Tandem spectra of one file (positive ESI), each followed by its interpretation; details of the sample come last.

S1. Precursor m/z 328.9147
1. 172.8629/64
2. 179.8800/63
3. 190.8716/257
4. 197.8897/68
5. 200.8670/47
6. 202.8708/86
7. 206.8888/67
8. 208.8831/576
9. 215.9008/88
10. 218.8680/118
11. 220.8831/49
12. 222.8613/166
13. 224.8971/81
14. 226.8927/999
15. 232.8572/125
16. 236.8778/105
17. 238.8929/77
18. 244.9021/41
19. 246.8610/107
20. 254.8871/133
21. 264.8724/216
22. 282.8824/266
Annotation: Reads as inorganic or metal-containing ion. RT = 13.4 min

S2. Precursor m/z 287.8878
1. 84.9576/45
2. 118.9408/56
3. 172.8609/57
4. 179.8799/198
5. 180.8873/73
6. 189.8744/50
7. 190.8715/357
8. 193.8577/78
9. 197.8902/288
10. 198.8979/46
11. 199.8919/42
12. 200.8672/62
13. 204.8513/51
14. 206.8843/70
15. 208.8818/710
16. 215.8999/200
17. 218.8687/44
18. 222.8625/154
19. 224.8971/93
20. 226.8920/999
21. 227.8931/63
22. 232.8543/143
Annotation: Reads as inorganic or metal-containing ion. RT = 13.3 min

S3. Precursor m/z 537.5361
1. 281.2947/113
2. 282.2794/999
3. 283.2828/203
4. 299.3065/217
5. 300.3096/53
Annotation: [M+H]+ of C34H68N2O2; a weak lead is N-[2-(hexadecanoylamino)ethyl]hexadecanamide, CCCCCCCCCCCCCCCC(=O)NCCNC(=O)CCCCCCCCCCCCCCC or something close to it. RT = 12.0 min.
Possible structures for C34H68N2O2 [M+H]+ (probability): N-[2-(hexadecanoylamino)ethyl]hexadecanamide, CCCCCCCCCCCCCCCC(=O)NCCNC(=O)CCCCCCCCCCCCCCC, p=68%; something else, p=32%
Assigned peaks: 282.2794 = C18H36NO+; 281.2947 = C18H37N2+

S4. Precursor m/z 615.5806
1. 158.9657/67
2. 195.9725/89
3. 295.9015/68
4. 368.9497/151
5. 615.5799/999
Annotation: Ion formula C38H76N2NaO2+; adduct and structure open. This ion alone may not settle the call. RT = 12.3 min

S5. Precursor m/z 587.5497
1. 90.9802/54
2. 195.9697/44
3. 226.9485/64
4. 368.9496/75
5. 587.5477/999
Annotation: Reads as inorganic or metal-containing ion. A better scan would help confirm this. RT = 13.1 min

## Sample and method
Instrument: maXis
Sample metadata: method: C18 RP-UHPLC, maXis Impact HD, ESI positive; run type: blank
Project: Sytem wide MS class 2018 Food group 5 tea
